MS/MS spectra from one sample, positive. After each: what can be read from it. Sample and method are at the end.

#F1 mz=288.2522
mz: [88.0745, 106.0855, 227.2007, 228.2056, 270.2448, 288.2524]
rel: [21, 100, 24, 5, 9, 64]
[M+H]+ of C16H33NO3; a weak lead is Lauryl diethanolamide, CCCCCCCCCCCC(=O)N(CCO)CCO or something close to it. A better scan would help confirm this. (p = 0.54). Observed at 5.1 min.
Ranked candidates for C16H33NO3 [M+H]+: Lauryl diethanolamide, CCCCCCCCCCCC(=O)N(CCO)CCO: 0.54; none of these: 0.46
Peaks: 288.2524 precursor; 106.0855 C4H12NO2+; 88.0745 C4H10NO+

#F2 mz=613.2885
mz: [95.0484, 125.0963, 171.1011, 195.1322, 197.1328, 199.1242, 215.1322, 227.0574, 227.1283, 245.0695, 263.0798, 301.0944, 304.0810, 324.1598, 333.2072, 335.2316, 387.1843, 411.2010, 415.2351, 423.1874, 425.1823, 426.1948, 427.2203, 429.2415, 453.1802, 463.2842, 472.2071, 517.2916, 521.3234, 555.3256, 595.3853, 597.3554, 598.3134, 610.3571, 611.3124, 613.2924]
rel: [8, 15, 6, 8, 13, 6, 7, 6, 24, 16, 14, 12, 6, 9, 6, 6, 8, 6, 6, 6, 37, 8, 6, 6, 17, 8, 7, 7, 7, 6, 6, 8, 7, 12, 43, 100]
By mass alone: 171.1011 C9H15O3+, 125.0963 C8H13O+. No formula scored well. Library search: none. Observed at 5.0 min.

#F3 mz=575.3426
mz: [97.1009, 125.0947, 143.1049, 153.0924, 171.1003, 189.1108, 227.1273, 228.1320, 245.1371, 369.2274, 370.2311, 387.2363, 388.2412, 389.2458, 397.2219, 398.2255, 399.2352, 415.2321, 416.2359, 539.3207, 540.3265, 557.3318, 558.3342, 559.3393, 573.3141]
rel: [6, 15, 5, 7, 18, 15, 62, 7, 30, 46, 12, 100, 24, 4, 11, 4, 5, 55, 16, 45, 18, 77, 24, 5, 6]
Ion formula probably C29H51O11+. Observed at 5.0 min.
Peaks: 557.3318 C29H49O10+ (loss of H2O); 539.3207 C29H47O9+ (loss of 2 H2O); 415.2321 C21H35O8+; 399.2352 C21H35O7+; 397.2219 C21H33O7+; 387.2363 C20H35O7+; 369.2274 C20H33O6+; 245.1371 C12H21O5+; 227.1273 C12H19O4+; 189.1108 C9H17O4+; 171.1003 C9H15O3+; 125.0947 C8H13O+; 97.1009 C7H13+

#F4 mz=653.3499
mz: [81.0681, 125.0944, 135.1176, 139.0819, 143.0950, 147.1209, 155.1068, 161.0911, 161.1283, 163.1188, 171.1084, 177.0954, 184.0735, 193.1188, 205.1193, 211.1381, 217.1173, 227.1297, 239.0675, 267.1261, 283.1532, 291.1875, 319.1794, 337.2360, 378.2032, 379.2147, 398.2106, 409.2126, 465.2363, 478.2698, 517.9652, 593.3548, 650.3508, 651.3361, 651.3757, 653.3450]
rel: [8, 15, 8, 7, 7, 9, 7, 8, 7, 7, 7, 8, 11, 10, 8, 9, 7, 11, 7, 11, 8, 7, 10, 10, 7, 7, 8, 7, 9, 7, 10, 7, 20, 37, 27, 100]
By mass alone: 161.0911 C6H13N2O3+, 155.1068 C9H15O2+. No formula scored well. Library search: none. Observed at 5.1 min.

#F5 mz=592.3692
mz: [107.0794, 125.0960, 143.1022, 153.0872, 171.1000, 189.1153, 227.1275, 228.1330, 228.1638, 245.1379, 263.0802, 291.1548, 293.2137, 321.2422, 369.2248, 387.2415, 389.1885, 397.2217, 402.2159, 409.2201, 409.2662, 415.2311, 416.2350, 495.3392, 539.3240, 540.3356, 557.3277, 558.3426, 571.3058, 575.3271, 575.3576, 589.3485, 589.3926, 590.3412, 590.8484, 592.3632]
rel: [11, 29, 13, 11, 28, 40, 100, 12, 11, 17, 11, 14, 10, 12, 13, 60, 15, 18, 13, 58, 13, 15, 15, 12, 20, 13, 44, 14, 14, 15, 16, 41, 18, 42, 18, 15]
Composition C29H54NO11+; not identified further. A better scan would help confirm this. Observed at 5.0 min.

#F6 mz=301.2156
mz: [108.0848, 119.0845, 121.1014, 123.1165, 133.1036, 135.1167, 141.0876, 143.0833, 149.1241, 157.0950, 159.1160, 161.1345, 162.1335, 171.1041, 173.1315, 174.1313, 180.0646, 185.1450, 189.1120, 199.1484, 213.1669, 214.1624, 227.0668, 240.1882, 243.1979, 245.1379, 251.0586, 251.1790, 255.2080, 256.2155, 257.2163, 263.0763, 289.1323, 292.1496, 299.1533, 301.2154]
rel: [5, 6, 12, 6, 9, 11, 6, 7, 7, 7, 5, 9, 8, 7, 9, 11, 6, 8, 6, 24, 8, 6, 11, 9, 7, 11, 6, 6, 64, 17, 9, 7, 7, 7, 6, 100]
Composition C20H29O2+; not identified further. Observed at 5.1 min.

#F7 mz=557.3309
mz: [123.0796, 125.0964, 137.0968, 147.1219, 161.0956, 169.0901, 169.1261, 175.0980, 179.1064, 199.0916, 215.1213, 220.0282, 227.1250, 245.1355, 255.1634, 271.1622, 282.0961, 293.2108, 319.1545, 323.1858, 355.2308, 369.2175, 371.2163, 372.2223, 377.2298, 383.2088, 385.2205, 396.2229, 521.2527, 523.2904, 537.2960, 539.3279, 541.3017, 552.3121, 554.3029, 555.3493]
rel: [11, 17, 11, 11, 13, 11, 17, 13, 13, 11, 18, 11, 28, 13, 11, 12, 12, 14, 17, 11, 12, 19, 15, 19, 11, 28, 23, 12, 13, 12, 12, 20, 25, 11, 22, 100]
Composition C29H49O10+; not identified further. Another ion of the same compound would help confirm this. Much of the strong signal is not assigned to this ion. Observed at 5.0 min.

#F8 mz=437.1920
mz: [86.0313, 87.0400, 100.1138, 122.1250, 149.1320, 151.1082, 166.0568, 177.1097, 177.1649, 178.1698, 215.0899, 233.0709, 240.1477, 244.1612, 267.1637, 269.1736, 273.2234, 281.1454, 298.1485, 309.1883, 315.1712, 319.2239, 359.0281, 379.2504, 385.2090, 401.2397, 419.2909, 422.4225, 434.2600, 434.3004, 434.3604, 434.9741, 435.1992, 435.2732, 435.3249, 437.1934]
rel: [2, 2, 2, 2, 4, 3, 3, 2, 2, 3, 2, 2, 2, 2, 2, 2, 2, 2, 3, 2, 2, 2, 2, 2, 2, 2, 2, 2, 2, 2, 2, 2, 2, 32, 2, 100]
Ion formula probably C24H30NaO6+. A better scan would help confirm this. Observed at 5.0 min.
